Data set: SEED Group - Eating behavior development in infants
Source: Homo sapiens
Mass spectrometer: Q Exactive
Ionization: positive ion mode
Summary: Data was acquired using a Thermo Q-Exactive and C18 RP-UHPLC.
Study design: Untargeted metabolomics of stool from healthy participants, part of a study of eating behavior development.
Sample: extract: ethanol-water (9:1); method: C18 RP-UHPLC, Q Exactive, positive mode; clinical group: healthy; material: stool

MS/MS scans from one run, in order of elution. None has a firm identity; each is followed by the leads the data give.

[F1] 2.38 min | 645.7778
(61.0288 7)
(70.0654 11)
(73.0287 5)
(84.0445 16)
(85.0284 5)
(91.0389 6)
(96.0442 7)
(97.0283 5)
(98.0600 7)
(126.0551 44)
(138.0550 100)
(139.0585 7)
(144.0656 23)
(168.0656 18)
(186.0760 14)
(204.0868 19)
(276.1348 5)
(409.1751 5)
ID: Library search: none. Formula: undetermined. Low-mass fragments fit 168.0656 C8H10NO3+, 144.0656 C6H10NO3+, 138.0550 C7H8NO2+, 126.0551 C6H8NO2+, 98.0600 C5H8NO+, 91.0389 C3H7O3+, 84.0445 C4H6NO+, 70.0654 C4H8N+, 61.0288 C2H5O2+.

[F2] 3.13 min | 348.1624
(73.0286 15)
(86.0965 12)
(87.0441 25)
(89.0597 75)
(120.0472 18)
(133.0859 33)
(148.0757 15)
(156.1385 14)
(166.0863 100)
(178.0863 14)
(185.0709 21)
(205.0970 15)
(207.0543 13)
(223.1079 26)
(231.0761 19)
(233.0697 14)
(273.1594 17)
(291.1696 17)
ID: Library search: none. Formula: undetermined. Low-mass fragments fit 156.1385 C9H18NO+, 89.0597 C4H9O2+, 87.0441 C4H7O2+, 86.0965 C5H12N+, 73.0286 C3H5O2+.

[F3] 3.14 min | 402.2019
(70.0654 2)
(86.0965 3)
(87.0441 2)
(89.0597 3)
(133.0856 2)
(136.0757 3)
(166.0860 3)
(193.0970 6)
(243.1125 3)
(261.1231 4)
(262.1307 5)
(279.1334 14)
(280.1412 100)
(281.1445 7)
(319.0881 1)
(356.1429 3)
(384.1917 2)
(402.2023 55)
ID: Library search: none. Ranked ion formulas (unconfirmed): C21H28N3O5+ (score 0.86, explains 87%). Top candidate: [M+H]+ of C21H27N3O5. Under C21H28N3O5+: peaks explained: 279.1334 C14H19N2O4+, 261.1231 C14H17N2O3+, 193.0970 C10H13N2O2+.

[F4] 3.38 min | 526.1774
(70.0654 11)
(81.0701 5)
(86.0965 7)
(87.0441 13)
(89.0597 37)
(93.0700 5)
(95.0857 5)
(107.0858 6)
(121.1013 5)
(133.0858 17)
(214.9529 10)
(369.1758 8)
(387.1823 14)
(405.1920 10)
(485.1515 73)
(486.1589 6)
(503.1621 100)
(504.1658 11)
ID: Ion formula probably C21H36NO10S2+. Another ion of the same compound would help confirm this. Confidence 0.61.
Peak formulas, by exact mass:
  70.0654 C4H8N+
  81.0701 C6H9+
  86.0965 C5H12N+
  87.0441 C4H7O2+
  89.0597 C4H9O2+
  93.0700 C7H9+
  95.0857 C7H11+
  107.0858 C8H11+
  121.1013 C9H13+
  387.1823 C19H31O6S+
  485.1515 C19H33O10S2+

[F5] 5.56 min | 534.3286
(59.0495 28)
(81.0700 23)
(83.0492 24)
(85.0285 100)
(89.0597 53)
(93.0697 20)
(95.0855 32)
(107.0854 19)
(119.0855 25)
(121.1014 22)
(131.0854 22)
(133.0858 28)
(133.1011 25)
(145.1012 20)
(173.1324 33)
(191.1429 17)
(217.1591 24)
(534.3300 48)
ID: Ion formula probably C26H48NO10+. This scan alone may not settle the call. Confidence 0.61.
Peak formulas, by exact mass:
  59.0495 C3H7O+
  81.0700 C6H9+
  83.0492 C5H7O+
  85.0285 C4H5O2+
  89.0597 C4H9O2+
  93.0697 C7H9+
  95.0855 C7H11+
  107.0854 C8H11+
  119.0855 C9H11+
  121.1014 C9H13+
  131.0854 C10H11+
  145.1012 C11H13+
  173.1324 C13H17+
  191.1429 C13H19O+
  217.1591 C15H21O+
  534.3300 precursor

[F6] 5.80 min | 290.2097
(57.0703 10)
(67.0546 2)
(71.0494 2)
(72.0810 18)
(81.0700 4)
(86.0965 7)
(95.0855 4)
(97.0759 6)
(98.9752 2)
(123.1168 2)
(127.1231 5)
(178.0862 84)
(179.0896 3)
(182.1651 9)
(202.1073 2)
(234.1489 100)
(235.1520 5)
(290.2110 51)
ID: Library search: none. Formula: undetermined. Low-mass fragments fit 97.0759 C5H9N2+, 86.0965 C5H12N+, 72.0810 C4H10N+, 57.0703 C4H9+.

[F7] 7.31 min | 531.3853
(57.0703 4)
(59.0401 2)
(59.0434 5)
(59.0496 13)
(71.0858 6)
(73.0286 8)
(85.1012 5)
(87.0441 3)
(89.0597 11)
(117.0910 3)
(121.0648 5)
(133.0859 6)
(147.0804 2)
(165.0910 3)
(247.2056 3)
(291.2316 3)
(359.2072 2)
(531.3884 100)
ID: [M+Na]+ of C27H56O8; a weak lead is CCCCCCCCCCCCCOCCOCCOCCOCCOCCOCCOCCO or something close to it. Likely class: Organooxygen compounds. Another ion of the same compound would help confirm this. Confidence 0.64.
Peak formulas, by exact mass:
  57.0703 C4H9+
  59.0496 C3H7O+
  71.0858 C5H11+
  73.0286 C3H5O2+
  85.1012 C6H13+
  87.0441 C4H7O2+
  117.0910 C6H13O2+
  121.0648 C8H9O+
  147.0804 C10H11O+
  165.0910 C10H13O2+
  247.2056 C17H27O+
  291.2316 C19H31O2+
  531.3884 precursor

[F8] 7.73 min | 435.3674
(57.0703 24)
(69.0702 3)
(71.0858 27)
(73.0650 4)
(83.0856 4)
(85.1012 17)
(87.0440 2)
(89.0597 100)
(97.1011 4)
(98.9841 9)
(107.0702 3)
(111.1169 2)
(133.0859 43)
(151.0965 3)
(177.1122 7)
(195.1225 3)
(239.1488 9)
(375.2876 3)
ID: [M+H]+ of C24H50O6; a weak lead is CCCCCCCCCCCCCCOCCOCCOCCOCCOCCO or something close to it. Likely class: Organooxygen compounds. Confidence 0.54.
Peak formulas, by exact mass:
  57.0703 C4H9+
  71.0858 C5H11+
  73.0650 C4H9O+
  85.1012 C6H13+
  97.1011 C7H13+
  239.1488 C10H23O6+
Chance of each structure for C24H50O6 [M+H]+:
  54% CCCCCCCCCCCCCCOCCOCCOCCOCCOCCO
  46% other

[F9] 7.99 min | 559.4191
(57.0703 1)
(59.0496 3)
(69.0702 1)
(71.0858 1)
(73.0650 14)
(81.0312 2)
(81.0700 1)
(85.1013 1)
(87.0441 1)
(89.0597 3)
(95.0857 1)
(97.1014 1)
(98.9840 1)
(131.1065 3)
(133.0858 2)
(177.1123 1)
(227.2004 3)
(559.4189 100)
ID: [M+Na]+ of C29H60O8; a weak lead is CCCCCCCCCCCCCCCOCCOCCOCCOCCOCCOCCOCCO or something close to it. Likely class: Organooxygen compounds. Another ion of the same compound would help confirm this. Confidence 0.53.
Peak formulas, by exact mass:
  57.0703 C4H9+
  59.0496 C3H7O+
  69.0702 C5H9+
  71.0858 C5H11+
  73.0650 C4H9O+
  81.0312 C3H6NaO+
  81.0700 C6H9+
  85.1013 C6H13+
  87.0441 C4H7O2+
  95.0857 C7H11+
  97.1014 C7H13+
  131.1065 C7H15O2+
  227.2004 C14H27O2+
  559.4189 precursor
